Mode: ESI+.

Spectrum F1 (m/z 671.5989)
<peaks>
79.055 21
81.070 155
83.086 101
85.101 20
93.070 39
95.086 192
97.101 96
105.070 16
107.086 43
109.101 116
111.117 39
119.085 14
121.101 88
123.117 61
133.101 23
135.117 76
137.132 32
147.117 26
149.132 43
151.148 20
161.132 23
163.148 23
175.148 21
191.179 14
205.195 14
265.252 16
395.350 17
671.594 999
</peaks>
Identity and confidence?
Ion formula probably C44H79O4+. RT 18.0 min. CE 25.
Assigned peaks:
  671.594: C44H79O4+ (precursor)
  265.252: C18H33O+
  205.195: C15H25+
  191.179: C14H23+
  175.148: C13H19+
  163.148: C12H19+
  161.132: C12H17+
  151.148: C11H19+
  149.132: C11H17+
  147.117: C11H15+
  137.132: C10H17+
  135.117: C10H15+
  133.101: C10H13+
  123.117: C9H15+
  121.101: C9H13+
  119.085: C9H11+
  111.117: C8H15+
  109.101: C8H13+
  107.086: C8H11+
  105.070: C8H9+
  97.101: C7H13+
  95.086: C7H11+
  93.070: C7H9+
  85.101: C6H13+
  83.086: C6H11+
  81.070: C6H9+
  79.055: C6H7+

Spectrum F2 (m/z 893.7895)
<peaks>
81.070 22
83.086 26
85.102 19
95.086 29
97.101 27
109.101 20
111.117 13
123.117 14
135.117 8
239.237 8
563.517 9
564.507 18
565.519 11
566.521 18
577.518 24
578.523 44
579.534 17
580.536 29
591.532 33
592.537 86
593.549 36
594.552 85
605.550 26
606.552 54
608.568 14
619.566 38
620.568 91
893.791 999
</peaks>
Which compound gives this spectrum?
The ion is C57H106NaO5+. This ion alone may not settle the call. The spectrum may be mixed. RT 18.0 min. CE 25.

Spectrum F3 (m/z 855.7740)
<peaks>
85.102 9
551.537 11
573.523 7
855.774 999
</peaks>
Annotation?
The ion is C54H104NaO5+. Class: Glycerolipids. This ion alone may not settle the call. RT 18.1 min. CE 25.
Assigned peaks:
  855.774: C54H104NaO5+ (precursor)
  85.102: C6H13+

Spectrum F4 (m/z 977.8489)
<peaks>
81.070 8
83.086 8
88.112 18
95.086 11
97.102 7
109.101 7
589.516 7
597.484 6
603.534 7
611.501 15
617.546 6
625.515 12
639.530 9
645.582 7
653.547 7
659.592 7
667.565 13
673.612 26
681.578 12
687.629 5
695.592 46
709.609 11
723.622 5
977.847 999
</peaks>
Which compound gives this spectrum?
The ion is C62H114NaO6+. Class: Glycerolipids. RT 18.2 min. CE 25.
Assigned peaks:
  977.847: C62H114NaO6+ (precursor)
  709.609: C45H82NaO4+
  687.629: C45H83O4+
  681.578: C43H78NaO4+
  653.547: C41H74NaO4+
  645.582: C42H77O4+
  611.501: C38H68NaO4+
  597.484: C37H66NaO4+
  589.516: C36H70NaO4+
  109.101: C8H13+
  97.102: C7H13+
  95.086: C7H11+
  83.086: C6H11+
  81.070: C6H9+

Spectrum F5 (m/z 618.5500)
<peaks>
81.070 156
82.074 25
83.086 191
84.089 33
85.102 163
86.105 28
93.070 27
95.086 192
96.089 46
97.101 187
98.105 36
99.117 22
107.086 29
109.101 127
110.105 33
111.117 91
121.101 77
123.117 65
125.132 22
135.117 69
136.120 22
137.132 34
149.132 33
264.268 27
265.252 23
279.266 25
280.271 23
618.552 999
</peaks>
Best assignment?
Ion formula probably C40H73O4+. The spectrum may be mixed. RT 18.1 min. CE 25.

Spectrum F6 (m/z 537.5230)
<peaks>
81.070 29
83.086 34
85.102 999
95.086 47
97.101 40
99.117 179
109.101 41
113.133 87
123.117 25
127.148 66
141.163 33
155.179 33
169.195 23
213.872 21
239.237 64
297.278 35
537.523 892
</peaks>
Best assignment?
Ranked ion formulas (unconfirmed): C35H69O3+ (score 0.89, explains 81%). If right, neutral C35H68O3, [M+H]+. If C35H69O3+: fragments: 239.237 C16H31O+, 127.148 C9H19+, 113.133 C8H17+, 109.101 C8H13+, 99.117 C7H15+, 97.101 C7H13+, 95.086 C7H11+, 85.102 C6H13+. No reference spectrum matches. RT 18.0 min. CE 25.

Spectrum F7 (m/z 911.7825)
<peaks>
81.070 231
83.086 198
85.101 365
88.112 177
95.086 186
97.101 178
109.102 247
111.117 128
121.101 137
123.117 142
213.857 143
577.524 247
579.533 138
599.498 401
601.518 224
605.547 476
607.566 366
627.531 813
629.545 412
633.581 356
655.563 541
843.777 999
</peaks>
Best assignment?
The ion is C57H108KO5+. This ion alone may not settle the call. RT 18.2 min. CE 25.

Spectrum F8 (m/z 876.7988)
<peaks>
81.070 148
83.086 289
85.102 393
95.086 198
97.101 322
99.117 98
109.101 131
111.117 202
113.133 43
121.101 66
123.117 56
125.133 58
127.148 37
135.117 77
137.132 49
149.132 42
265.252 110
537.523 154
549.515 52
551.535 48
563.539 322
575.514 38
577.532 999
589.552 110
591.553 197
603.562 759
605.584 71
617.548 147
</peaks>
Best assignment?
Ion formula probably C55H106NO6+. The spectrum may be mixed. RT 18.1 min. CE 25.

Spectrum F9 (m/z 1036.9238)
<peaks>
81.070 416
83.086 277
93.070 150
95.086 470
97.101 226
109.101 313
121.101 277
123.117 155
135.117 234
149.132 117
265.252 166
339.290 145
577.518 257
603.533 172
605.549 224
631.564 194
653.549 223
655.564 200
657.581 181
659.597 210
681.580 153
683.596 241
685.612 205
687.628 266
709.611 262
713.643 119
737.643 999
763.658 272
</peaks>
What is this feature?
Ion formula probably C67H122NO6+. RT 18.1 min. CE 25.
Assigned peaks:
  763.658: C51H87O4+
  737.643: C49H85O4+
  713.643: C47H85O4+
  687.628: C45H83O4+
  685.612: C45H81O4+
  683.596: C45H79O4+
  681.580: C45H77O4+
  659.597: C43H79O4+
  657.581: C43H77O4+
  655.564: C43H75O4+
  653.549: C43H73O4+
  631.564: C41H75O4+
  605.549: C39H73O4+
  577.518: C37H69O4+
  339.290: C21H39O3+
  265.252: C18H33O+
  149.132: C11H17+
  135.117: C10H15+
  123.117: C9H15+
  121.101: C9H13+
  109.101: C8H13+
  97.101: C7H13+
  95.086: C7H11+
  93.070: C7H9+
  83.086: C6H11+
  81.070: C6H9+

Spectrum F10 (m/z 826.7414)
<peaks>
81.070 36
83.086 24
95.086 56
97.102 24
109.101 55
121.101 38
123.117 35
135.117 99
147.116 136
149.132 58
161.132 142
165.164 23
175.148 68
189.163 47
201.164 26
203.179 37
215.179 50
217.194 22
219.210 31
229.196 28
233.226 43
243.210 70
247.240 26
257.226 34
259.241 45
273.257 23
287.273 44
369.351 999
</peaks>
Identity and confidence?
C57H96NO2+; most likely C57H92O2 as [M+NH4]+. No structure assigned. Class: Steroids and steroid derivatives. RT 18.2 min. CE 25.
Assigned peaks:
  369.351: C27H45+
  287.273: C21H35+
  259.241: C19H31+
  243.210: C18H27+
  233.226: C17H29+
  215.179: C16H23+
  189.163: C14H21+
  175.148: C13H19+
  161.132: C12H17+
  149.132: C11H17+
  147.116: C11H15+
  135.117: C10H15+
  109.101: C8H13+
  95.086: C7H11+
Structure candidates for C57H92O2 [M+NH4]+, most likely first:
  C=C(C)C1CCC2(C(=O)OC3CCC4(C)C(=CCC5C4CCC4(C)C(C(C)CCCC(C)C)CCC54)C3)CCC3(C)C(CCC4C5(C)CCCC(C)(C)C5CCC43C)C12: 0.13
  something else: 0.87

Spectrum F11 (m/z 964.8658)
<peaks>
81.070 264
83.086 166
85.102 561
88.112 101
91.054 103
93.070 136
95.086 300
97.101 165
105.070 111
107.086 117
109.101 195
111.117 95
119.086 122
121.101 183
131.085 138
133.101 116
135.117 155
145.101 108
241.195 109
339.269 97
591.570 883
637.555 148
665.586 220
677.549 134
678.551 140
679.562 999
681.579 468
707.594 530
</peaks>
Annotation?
Ion formula probably C63H114NO5+. This ion alone may not settle the call. RT 18.0 min. CE 25.
Assigned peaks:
  665.586: C45H77O3+
  637.555: C43H73O3+
  591.570: C39H75O3+
  339.269: C24H35O+
  241.195: C18H25+
  145.101: C11H13+
  135.117: C10H15+
  133.101: C10H13+
  131.085: C10H11+
  121.101: C9H13+
  119.086: C9H11+
  111.117: C8H15+
  109.101: C8H13+
  107.086: C8H11+
  105.070: C8H9+
  97.101: C7H13+
  95.086: C7H11+
  93.070: C7H9+
  91.054: C7H7+
  88.112: C5H14N+
  85.102: C6H13+
  83.086: C6H11+
  81.070: C6H9+

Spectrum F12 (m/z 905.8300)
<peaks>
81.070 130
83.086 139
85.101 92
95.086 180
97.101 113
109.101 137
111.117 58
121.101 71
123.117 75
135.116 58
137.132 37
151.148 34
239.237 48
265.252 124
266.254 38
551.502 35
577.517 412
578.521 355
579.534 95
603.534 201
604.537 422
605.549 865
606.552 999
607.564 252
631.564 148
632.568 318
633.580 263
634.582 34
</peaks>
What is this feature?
Low-mass fragments fit 135.116 C10H15+, 123.117 C9H15+, 121.101 C9H13+, 111.117 C8H15+, 109.101 C8H13+, 97.101 C7H13+, 95.086 C7H11+, 85.101 C6H13+, 83.086 C6H11+, 81.070 C6H9+. No formula scored well. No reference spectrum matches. RT 18.1 min. CE 25.

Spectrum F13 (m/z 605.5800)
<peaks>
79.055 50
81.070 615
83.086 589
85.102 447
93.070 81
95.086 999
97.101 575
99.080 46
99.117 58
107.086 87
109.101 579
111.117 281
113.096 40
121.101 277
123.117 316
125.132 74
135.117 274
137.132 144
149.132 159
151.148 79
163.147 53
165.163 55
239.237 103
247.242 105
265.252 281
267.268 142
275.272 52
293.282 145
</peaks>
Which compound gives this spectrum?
Low-mass fragments fit 151.148 C11H19+, 149.132 C11H17+, 137.132 C10H17+, 135.117 C10H15+, 125.132 C9H17+, 123.117 C9H15+, 121.101 C9H13+, 111.117 C8H15+, 109.101 C8H13+, 107.086 C8H11+, 99.117 C7H15+, 97.101 C7H13+, 95.086 C7H11+, 93.070 C7H9+, 85.102 C6H13+, 83.086 C6H11+, 81.070 C6H9+. No formula scored well. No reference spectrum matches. The spectrum may be mixed. RT 18.1 min. CE 25.

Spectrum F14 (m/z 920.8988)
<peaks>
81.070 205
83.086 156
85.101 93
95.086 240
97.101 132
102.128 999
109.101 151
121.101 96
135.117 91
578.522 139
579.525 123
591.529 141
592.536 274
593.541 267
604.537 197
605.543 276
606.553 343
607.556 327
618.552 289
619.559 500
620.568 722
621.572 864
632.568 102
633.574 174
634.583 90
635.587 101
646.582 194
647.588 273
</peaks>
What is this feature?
Low-mass fragments fit 135.117 C10H15+, 121.101 C9H13+, 109.101 C8H13+, 102.128 C6H16N+, 97.101 C7H13+, 95.086 C7H11+, 85.101 C6H13+, 83.086 C6H11+, 81.070 C6H9+. No formula scored well. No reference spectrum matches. The spectrum may be mixed. RT 18.0 min. CE 25.

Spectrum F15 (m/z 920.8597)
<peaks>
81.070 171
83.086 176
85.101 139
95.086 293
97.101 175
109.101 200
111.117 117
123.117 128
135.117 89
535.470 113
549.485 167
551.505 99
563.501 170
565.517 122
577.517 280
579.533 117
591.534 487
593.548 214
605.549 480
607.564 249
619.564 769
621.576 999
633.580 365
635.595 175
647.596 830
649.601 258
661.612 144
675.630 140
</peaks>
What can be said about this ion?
The ion is C58H114NO6+. Class: Glycerolipids. RT 18.2 min. CE 25.
Assigned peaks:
  675.630: C44H83O4+
  661.612: C43H81O4+
  647.596: C42H79O4+
  633.580: C41H77O4+
  619.564: C40H75O4+
  605.549: C39H73O4+
  591.534: C38H71O4+
  551.505: C35H67O4+
  135.117: C10H15+
  123.117: C9H15+
  111.117: C8H15+
  109.101: C8H13+
  97.101: C7H13+
  95.086: C7H11+
  85.101: C6H13+
  83.086: C6H11+
  81.070: C6H9+

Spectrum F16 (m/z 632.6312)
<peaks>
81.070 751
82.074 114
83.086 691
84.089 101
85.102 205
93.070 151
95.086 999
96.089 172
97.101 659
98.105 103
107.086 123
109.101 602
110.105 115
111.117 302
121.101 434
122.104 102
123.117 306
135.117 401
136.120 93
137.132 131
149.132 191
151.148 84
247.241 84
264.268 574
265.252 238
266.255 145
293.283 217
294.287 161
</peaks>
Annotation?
Ion formula probably C42H82NO2+. The call may need more than this one scan. The spectrum may be mixed. RT 18.1 min. CE 25.
Assigned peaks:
  293.283: C20H37O+
  265.252: C18H33O+
  264.268: C18H34N+
  247.241: C18H31+
  151.148: C11H19+
  149.132: C11H17+
  137.132: C10H17+
  135.117: C10H15+
  123.117: C9H15+
  121.101: C9H13+
  111.117: C8H15+
  109.101: C8H13+
  107.086: C8H11+
  97.101: C7H13+
  95.086: C7H11+
  93.070: C7H9+
  85.102: C6H13+
  83.086: C6H11+
  81.070: C6H9+

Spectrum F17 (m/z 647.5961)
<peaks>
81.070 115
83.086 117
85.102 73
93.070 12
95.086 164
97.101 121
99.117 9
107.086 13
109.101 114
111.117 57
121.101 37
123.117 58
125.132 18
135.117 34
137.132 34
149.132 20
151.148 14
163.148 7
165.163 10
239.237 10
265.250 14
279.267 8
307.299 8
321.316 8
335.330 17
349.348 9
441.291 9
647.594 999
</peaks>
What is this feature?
Ion formula probably C42H79O4+. RT 18.2 min. CE 25.
Assigned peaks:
  647.594: C42H79O4+ (precursor)
  335.330: C23H43O+
  321.316: C22H41O+
  307.299: C21H39O+
  239.237: C16H31O+
  165.163: C12H21+
  163.148: C12H19+
  151.148: C11H19+
  149.132: C11H17+
  137.132: C10H17+
  135.117: C10H15+
  125.132: C9H17+
  123.117: C9H15+
  121.101: C9H13+
  111.117: C8H15+
  109.101: C8H13+
  107.086: C8H11+
  99.117: C7H15+
  97.101: C7H13+
  95.086: C7H11+
  93.070: C7H9+
  85.102: C6H13+
  83.086: C6H11+
  81.070: C6H9+

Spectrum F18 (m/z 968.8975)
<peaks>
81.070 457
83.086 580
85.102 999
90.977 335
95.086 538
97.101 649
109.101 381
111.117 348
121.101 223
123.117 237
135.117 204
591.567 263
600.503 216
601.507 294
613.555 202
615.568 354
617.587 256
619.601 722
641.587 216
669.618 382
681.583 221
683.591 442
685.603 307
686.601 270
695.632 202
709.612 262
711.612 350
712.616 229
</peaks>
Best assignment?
Low-mass fragments fit 135.117 C10H15+, 123.117 C9H15+, 121.101 C9H13+, 111.117 C8H15+, 109.101 C8H13+, 97.101 C7H13+, 95.086 C7H11+, 85.102 C6H13+, 83.086 C6H11+, 81.070 C6H9+. No formula scored well. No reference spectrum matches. RT 18.3 min. CE 25.

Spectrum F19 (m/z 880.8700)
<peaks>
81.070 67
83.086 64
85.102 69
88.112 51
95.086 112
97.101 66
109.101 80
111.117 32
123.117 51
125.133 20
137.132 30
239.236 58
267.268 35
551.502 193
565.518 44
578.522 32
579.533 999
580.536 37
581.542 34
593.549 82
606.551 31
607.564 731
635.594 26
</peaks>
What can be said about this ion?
The ion is C56H114NO5+. Some main peaks are unassigned, so the spectrum may be mixed. The spectrum may be mixed. RT 18.1 min. CE 25.

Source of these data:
Organism: Homo sapiens
Acquired on: ABI Sciex 6600 TripleTOF
Study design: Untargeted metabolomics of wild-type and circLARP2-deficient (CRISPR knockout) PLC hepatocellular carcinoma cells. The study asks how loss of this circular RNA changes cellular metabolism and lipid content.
Genotype: circLARP2 knockout
Material: Cultured cells
Strain: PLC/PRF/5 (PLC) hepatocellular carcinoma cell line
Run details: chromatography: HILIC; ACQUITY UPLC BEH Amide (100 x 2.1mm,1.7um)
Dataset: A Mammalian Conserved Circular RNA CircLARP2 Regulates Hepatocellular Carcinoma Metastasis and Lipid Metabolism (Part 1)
